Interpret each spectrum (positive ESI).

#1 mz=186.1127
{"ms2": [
  {"moz": 186.1127, "rel": 453, "assignment": "precursor"},
  {"moz": 168.1023, "rel": 57, "assignment": "C9H14NO2+ (loss of H2O)"},
  {"moz": 146.9617, "rel": 78},
  {"moz": 142.1228, "rel": 137, "assignment": "C8H16NO+ (loss of CO2)"},
  {"moz": 142.0866, "rel": 70, "assignment": "C7H12NO2+ (loss of C2H4O)"},
  {"moz": 142.0499, "rel": 98, "assignment": "C6H8NO3+ (loss of C3H8)"},
  {"moz": 140.9951, "rel": 55},
  {"moz": 140.0823, "rel": 56},
  {"moz": 130.0864, "rel": 245, "assignment": "C6H12NO2+ (loss of C3H4O)"},
  {"moz": 128.9510, "rel": 130},
  {"moz": 128.0708, "rel": 167, "assignment": "C6H10NO2+ (loss of C3H6O)"},
  {"moz": 126.1031, "rel": 75},
  {"moz": 126.0917, "rel": 60, "assignment": "C7H12NO+ (loss of C2H4O2)"},
  {"moz": 126.0553, "rel": 158, "assignment": "C6H8NO2+ (loss of C3H8O)"},
  {"moz": 116.0709, "rel": 227, "assignment": "C5H10NO2+ (loss of C4H6O)"},
  {"moz": 114.0554, "rel": 62, "assignment": "C5H8NO2+ (loss of C4H8O)"},
  {"moz": 113.9640, "rel": 119},
  {"moz": 111.0446, "rel": 53, "assignment": "C6H7O2+ (loss of C3H9NO)"},
  {"moz": 102.0920, "rel": 74, "assignment": "C5H12NO+ (loss of C4H4O2)"},
  {"moz": 100.0763, "rel": 75, "assignment": "C5H10NO+ (loss of C4H6O2)"},
  {"moz": 98.9849, "rel": 73},
  {"moz": 98.0608, "rel": 50, "assignment": "C5H8NO+ (loss of C4H8O2)"},
  {"moz": 88.0401, "rel": 64, "assignment": "C3H6NO2+ (loss of C6H10O)"},
  {"moz": 86.0972, "rel": 68, "assignment": "C5H12N+ (loss of C4H4O3)"},
  {"moz": 84.0814, "rel": 125, "assignment": "C5H10N+ (loss of C4H6O3)"},
  {"moz": 84.0450, "rel": 212, "assignment": "C4H6NO+ (loss of C5H10O2)"},
  {"moz": 72.0815, "rel": 209, "assignment": "C4H10N+ (loss of C5H6O3)"},
  {"moz": 70.0659, "rel": 1000, "assignment": "C4H8N+ (loss of C5H8O3)"}
]}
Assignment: Ion C9H16NO3+, likely [M+H]+ of C9H15NO3; structure open. RT = 0.3 min

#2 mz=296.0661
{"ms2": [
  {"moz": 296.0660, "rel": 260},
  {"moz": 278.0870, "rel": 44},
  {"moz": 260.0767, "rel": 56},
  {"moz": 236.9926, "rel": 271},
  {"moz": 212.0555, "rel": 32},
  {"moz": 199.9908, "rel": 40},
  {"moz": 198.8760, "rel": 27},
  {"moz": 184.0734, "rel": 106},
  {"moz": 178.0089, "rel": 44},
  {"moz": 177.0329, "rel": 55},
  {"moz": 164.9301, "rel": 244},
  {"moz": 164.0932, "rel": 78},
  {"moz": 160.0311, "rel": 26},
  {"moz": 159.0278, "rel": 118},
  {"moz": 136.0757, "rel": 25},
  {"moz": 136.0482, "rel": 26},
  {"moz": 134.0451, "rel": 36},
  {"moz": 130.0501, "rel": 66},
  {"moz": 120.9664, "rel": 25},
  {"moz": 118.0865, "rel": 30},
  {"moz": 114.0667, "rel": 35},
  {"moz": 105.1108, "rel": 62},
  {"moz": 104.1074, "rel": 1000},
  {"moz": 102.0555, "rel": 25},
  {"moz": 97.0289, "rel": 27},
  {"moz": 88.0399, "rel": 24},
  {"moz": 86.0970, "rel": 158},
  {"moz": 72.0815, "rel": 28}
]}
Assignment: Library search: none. Formula: undetermined. Neutral losses: C3H9N to 236.9926. Small ions: 164.0932 C7H10N5+, 130.0501 C5H8NO3+, 104.1074 C5H14NO+, 86.0970 C5H12N+. RT = 0.2 min

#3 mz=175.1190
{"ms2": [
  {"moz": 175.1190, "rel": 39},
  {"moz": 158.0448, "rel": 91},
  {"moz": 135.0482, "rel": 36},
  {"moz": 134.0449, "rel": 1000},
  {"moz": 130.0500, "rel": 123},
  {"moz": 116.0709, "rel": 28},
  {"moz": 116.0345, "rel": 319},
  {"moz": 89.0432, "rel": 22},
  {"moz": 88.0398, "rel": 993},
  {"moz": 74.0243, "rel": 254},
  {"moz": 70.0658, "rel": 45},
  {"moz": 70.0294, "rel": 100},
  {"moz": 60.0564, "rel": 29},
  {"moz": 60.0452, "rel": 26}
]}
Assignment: Ion formula C6H15N4O2+; adduct and structure open. RT = 0.3 min

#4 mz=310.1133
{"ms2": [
  {"moz": 292.1027, "rel": 652},
  {"moz": 275.0957, "rel": 218},
  {"moz": 274.0920, "rel": 1000},
  {"moz": 268.8911, "rel": 267},
  {"moz": 256.9404, "rel": 189},
  {"moz": 232.0820, "rel": 152, "assignment": "C9H14NO6+ (loss of C2H6O3)"},
  {"moz": 230.9466, "rel": 164},
  {"moz": 226.0710, "rel": 178, "assignment": "C10H12NO5+ (loss of CH8O4)"},
  {"moz": 214.0709, "rel": 169, "assignment": "C9H12NO5+ (loss of C2H8O4)"},
  {"moz": 212.9357, "rel": 205},
  {"moz": 197.0446, "rel": 404, "assignment": "C9H9O5+ (loss of C2H11NO4)"},
  {"moz": 196.0604, "rel": 132, "assignment": "C9H10NO4+ (loss of C2H10O5)"},
  {"moz": 190.0169, "rel": 183},
  {"moz": 188.0232, "rel": 188},
  {"moz": 179.0339, "rel": 246, "assignment": "C9H7O4+ (loss of C2H13NO5)"},
  {"moz": 169.9301, "rel": 130},
  {"moz": 167.0339, "rel": 585, "assignment": "C8H7O4+ (loss of C3H13NO5)"},
  {"moz": 154.0498, "rel": 190, "assignment": "C7H8NO3+ (loss of C4H12O6)"},
  {"moz": 151.0390, "rel": 157, "assignment": "C8H7O3+ (loss of C3H13NO6)"},
  {"moz": 148.0606, "rel": 140, "assignment": "C5H10NO4+ (loss of C6H10O5)"},
  {"moz": 134.0449, "rel": 141, "assignment": "C4H8NO4+ (loss of C7H12O5)"},
  {"moz": 130.0501, "rel": 291, "assignment": "C5H8NO3+ (loss of C6H12O6)"},
  {"moz": 126.0552, "rel": 149, "assignment": "C6H8NO2+ (loss of C5H12O7)"},
  {"moz": 121.0287, "rel": 705, "assignment": "C7H5O2+ (loss of C4H15NO7)"},
  {"moz": 112.0397, "rel": 230, "assignment": "C5H6NO2+ (loss of C6H14O7)"},
  {"moz": 97.0290, "rel": 126, "assignment": "C5H5O2+"},
  {"moz": 84.0450, "rel": 165, "assignment": "C4H6NO+"},
  {"moz": 60.0452, "rel": 221, "assignment": "C2H6NO+"}
]}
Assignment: [M+H]+ of C11H19NO9; best candidate, uncertain: N-acetylneuraminate, CC(=O)NC1C(O)CC(O)(C(=O)O)OC1C(O)C(O)CO. RT = 0.3 min.
Candidates for C11H19NO9 [M+H]+, with the chance of each: N-acetylneuraminate, CC(=O)NC1C(O)CC(O)(C(=O)O)OC1C(O)C(O)CO (0.64); Aceneuramic acid, CC(=O)NC(C(O)CC(=O)C(=O)O)C(O)C(O)C(O)CO (0.06); not listed (0.30)

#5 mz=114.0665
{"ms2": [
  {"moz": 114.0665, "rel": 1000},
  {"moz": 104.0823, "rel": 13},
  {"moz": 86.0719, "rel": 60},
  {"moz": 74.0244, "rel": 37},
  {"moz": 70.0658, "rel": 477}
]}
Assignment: Ion formula C4H8N3O+; adduct and structure open. RT = 0.3 min

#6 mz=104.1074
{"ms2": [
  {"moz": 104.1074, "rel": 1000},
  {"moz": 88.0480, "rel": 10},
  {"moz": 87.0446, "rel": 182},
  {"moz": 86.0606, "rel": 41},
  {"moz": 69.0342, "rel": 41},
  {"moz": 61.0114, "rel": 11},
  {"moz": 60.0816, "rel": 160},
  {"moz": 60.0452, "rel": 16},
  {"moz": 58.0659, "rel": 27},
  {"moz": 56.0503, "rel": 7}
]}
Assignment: Ion formula C5H14NO+; adduct and structure open. RT = 0.3 min

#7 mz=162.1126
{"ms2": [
  {"moz": 162.1125, "rel": 718, "assignment": "precursor"},
  {"moz": 145.0497, "rel": 106},
  {"moz": 144.1133, "rel": 71},
  {"moz": 144.0657, "rel": 42},
  {"moz": 130.0977, "rel": 54},
  {"moz": 130.0501, "rel": 293},
  {"moz": 127.0392, "rel": 29},
  {"moz": 123.0555, "rel": 50},
  {"moz": 120.9663, "rel": 54},
  {"moz": 120.0657, "rel": 46, "assignment": "C4H10NO3+ (loss of C3H6)"},
  {"moz": 117.0743, "rel": 36},
  {"moz": 116.0709, "rel": 574, "assignment": "C5H10NO2+ (loss of C2H6O)"},
  {"moz": 112.0873, "rel": 197},
  {"moz": 103.0394, "rel": 164, "assignment": "C4H7O3+ (loss of C3H9N)"},
  {"moz": 102.0919, "rel": 57, "assignment": "C5H12NO+ (loss of C2H4O2)"},
  {"moz": 102.0555, "rel": 76, "assignment": "C4H8NO2+ (loss of C3H8O)"},
  {"moz": 98.0605, "rel": 33},
  {"moz": 85.0655, "rel": 47, "assignment": "C5H9O+ (loss of C2H7NO2)"},
  {"moz": 85.0484, "rel": 41},
  {"moz": 85.0291, "rel": 117, "assignment": "C4H5O2+ (loss of C3H11NO)"},
  {"moz": 84.9603, "rel": 77},
  {"moz": 84.0450, "rel": 779, "assignment": "C4H6NO+ (loss of C3H10O2)"},
  {"moz": 74.0607, "rel": 28},
  {"moz": 71.0693, "rel": 56},
  {"moz": 70.0659, "rel": 1000, "assignment": "C4H8N+ (loss of C3H8O3)"},
  {"moz": 69.0343, "rel": 41, "assignment": "C4H5O+ (loss of C3H11NO2)"},
  {"moz": 60.0816, "rel": 123, "assignment": "C3H10N+ (loss of C4H6O3)"},
  {"moz": 56.0503, "rel": 92, "assignment": "C3H6N+ (loss of C4H10O3)"}
]}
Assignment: Ion formula C7H16NO3+; adduct and structure open. A better scan would help confirm this. RT = 0.3 min

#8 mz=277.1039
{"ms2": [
  {"moz": 259.1372, "rel": 152},
  {"moz": 258.1334, "rel": 498},
  {"moz": 231.1425, "rel": 246},
  {"moz": 230.1389, "rel": 643},
  {"moz": 219.0572, "rel": 168},
  {"moz": 163.0615, "rel": 504, "assignment": "C6H11O5+ (loss of C4H6N2O2)"},
  {"moz": 159.1130, "rel": 617, "assignment": "C7H15N2O2+ (loss of C3H2O5)"},
  {"moz": 149.0235, "rel": 123, "assignment": "C8H5O3+ (loss of C2H12N2O4)"},
  {"moz": 148.0605, "rel": 263, "assignment": "C5H10NO4+ (loss of C5H7NO3)"},
  {"moz": 144.1021, "rel": 155, "assignment": "C7H14NO2+ (loss of C3H3NO5)"},
  {"moz": 142.0265, "rel": 152, "assignment": "C6H6O4+•"},
  {"moz": 132.1020, "rel": 297, "assignment": "C6H14NO2+ (loss of C4H3NO5)"},
  {"moz": 130.0501, "rel": 479, "assignment": "C5H8NO3+ (loss of C5H9NO4)"},
  {"moz": 129.1025, "rel": 241, "assignment": "C6H13N2O+ (loss of C4H4O6)"},
  {"moz": 127.0393, "rel": 692, "assignment": "C6H7O3+ (loss of C4H10N2O4)"},
  {"moz": 109.0288, "rel": 336, "assignment": "C6H5O2+ (loss of C4H12N2O5)"},
  {"moz": 102.0554, "rel": 205, "assignment": "C4H8NO2+ (loss of C6H9NO5)"},
  {"moz": 99.0446, "rel": 132, "assignment": "C5H7O2+ (loss of C5H10N2O5)"},
  {"moz": 98.9847, "rel": 471},
  {"moz": 98.0970, "rel": 131, "assignment": "C6H12N+ (loss of C4H5NO7)"},
  {"moz": 97.0290, "rel": 145, "assignment": "C5H5O2+ (loss of C5H12N2O5)"},
  {"moz": 88.0399, "rel": 149, "assignment": "C3H6NO2+ (loss of C7H11NO5)"},
  {"moz": 87.1004, "rel": 136},
  {"moz": 86.0970, "rel": 1000, "assignment": "C5H12N+ (loss of C5H5NO7)"},
  {"moz": 85.0290, "rel": 185, "assignment": "C4H5O2+ (loss of C6H12N2O5)"},
  {"moz": 84.0450, "rel": 657, "assignment": "C4H6NO+ (loss of C6H11NO6)"},
  {"moz": 72.0815, "rel": 310, "assignment": "C4H10N+"},
  {"moz": 70.0659, "rel": 167, "assignment": "C4H8N+"}
]}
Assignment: Ion C10H17N2O7+, likely [M+H]+ of C10H16N2O7; structure open. Class: Carboxylic acids and derivatives. RT = 0.3 min.
Candidates for C10H16N2O7 [M+H]+, with the chance of each: .gamma.-Glutamyl-L-glutamic Acid, NC(CCC(=O)NC(CCC(=O)O)C(=O)O)C(=O)O (0.19); Glu-glu, NC(CCC(=O)O)C(=O)NC(CCC(=O)O)C(=O)O (0.04); not listed (0.77)

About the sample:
Study organism: Homo sapiens
Mass spectrometer: Q Exactive
Study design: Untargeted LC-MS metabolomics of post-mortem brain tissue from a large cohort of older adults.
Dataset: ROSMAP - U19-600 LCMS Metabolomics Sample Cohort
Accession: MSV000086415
